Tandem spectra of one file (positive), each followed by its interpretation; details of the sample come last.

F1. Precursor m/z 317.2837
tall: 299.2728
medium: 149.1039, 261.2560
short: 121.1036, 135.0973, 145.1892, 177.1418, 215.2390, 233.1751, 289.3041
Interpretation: Ion formula probably C22H37O+. Observed at 23.0 min.
Peak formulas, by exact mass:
299.2728 C22H35+
261.2560 C19H33+

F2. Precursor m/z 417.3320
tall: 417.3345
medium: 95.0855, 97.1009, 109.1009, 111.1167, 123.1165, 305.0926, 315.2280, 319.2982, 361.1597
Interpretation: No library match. No formula scored well. Low-mass fragments fit 123.1165 C9H15+, 111.1167 C8H15+, 109.1009 C8H13+, 97.1009 C7H13+, 95.0855 C7H11+. Observed at 23.2 min.

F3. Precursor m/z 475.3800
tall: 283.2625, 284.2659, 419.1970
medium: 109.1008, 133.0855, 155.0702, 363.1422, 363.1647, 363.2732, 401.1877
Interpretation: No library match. No formula scored well. Low-mass fragments fit 109.1008 C8H13+. Observed at 23.4 min.

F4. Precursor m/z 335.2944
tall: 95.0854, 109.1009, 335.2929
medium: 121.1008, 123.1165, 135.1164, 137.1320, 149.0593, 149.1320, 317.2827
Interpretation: C22H39O2+; most likely C22H38O2 as [M+H]+. No structure assigned. Likely class: Fatty Acyls. Observed at 23.5 min.
Peak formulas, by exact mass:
335.2929 C22H39O2+ (precursor)
317.2827 C22H37O+
149.1320 C11H17+
137.1320 C10H17+
135.1164 C10H15+
123.1165 C9H15+
121.1008 C9H13+
109.1009 C8H13+
95.0854 C7H11+

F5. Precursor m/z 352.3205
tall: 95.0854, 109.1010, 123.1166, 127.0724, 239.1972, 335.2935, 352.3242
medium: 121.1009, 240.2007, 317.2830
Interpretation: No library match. No formula scored well. Mass differences fit NH3 to 335.2935, H2O + NH3 to 317.2830. Low-mass fragments fit 123.1166 C9H15+, 121.1009 C9H13+, 109.1010 C8H13+, 95.0854 C7H11+. Observed at 23.9 min.

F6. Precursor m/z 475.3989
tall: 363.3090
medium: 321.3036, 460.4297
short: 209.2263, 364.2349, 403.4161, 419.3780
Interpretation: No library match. Formula candidates: C27H55O6+ 0.20. Observed at 24.4 min.

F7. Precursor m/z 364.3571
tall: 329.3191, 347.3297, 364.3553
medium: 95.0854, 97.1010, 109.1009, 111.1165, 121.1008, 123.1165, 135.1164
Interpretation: A weak lead: FA 24:2 amide, C24H45NO, [M+H]+. Observed at 26.0 min.
Peak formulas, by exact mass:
364.3553 C24H46NO+ (precursor)
347.3297 C24H43O+
329.3191 C24H41+
135.1164 C10H15+
123.1165 C9H15+
121.1008 C9H13+
111.1165 C8H15+
109.1009 C8H13+
97.1010 C7H13+
95.0854 C7H11+

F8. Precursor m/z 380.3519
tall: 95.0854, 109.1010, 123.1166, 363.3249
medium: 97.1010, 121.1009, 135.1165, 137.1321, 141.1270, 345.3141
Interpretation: C24H46NO2+; most likely C24H42O2 as [M+NH4]+. No structure assigned. Observed at 26.8 min.
Peak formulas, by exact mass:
363.3249 C24H43O2+
345.3141 C24H41O+
141.1270 C9H17O+
137.1321 C10H17+
135.1165 C10H15+
123.1166 C9H15+
121.1009 C9H13+
109.1010 C8H13+
97.1010 C7H13+
95.0854 C7H11+

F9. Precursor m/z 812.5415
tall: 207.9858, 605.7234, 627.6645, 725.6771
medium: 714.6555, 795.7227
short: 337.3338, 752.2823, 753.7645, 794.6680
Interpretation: Ion formula probably C44H79NO10P+. Some main peaks are unassigned, so the spectrum may be mixed. Observed at 29.9 min.

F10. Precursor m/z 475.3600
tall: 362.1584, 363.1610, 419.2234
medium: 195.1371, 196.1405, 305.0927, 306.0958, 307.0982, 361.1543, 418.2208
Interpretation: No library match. No formula scored well. Observed at 31.5 min.

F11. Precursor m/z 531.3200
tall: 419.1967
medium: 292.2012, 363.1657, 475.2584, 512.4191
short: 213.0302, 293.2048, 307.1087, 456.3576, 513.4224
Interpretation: Ion formula probably C31H48O5P+. Observed at 35.3 min.
Peak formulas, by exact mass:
475.2584 C27H40O5P+
419.1967 C23H32O5P+
307.1087 C16H20O4P+
213.0302 C9H10O4P+

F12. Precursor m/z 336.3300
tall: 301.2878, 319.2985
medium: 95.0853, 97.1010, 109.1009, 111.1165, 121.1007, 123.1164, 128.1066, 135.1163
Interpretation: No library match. No formula scored well. Low-mass fragments fit 135.1163 C10H15+, 123.1164 C9H15+, 121.1007 C9H13+, 111.1165 C8H15+, 109.1009 C8H13+, 97.1010 C7H13+, 95.0853 C7H11+. Observed at 36.0 min.

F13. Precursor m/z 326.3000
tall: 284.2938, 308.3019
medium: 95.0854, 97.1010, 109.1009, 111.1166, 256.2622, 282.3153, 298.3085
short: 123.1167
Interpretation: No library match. No formula scored well. Low-mass fragments fit 123.1167 C9H15+, 111.1166 C8H15+, 109.1009 C8H13+, 97.1010 C7H13+, 95.0854 C7H11+. Observed at 36.0 min.

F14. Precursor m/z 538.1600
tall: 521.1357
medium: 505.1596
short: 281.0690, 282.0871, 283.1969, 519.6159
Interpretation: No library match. Formula candidates: C25H29N3NaO7S+ 0.12. Mass differences fit NH3 to 521.1357. Observed at 36.8 min.

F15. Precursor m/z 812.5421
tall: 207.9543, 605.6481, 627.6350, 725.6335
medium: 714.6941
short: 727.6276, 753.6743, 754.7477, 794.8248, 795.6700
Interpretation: Ion formula probably C44H79NO10P+. Some main peaks are unassigned, so the spectrum may be mixed. Observed at 37.1 min.

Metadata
Organism or sample type: Homo sapiens
Acquired on: LTQ Orbitrap Velos
Method: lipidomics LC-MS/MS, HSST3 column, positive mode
Time: 12 h
Treatment: icMERS-CoV infection
Material: primary lung fibroblasts
Data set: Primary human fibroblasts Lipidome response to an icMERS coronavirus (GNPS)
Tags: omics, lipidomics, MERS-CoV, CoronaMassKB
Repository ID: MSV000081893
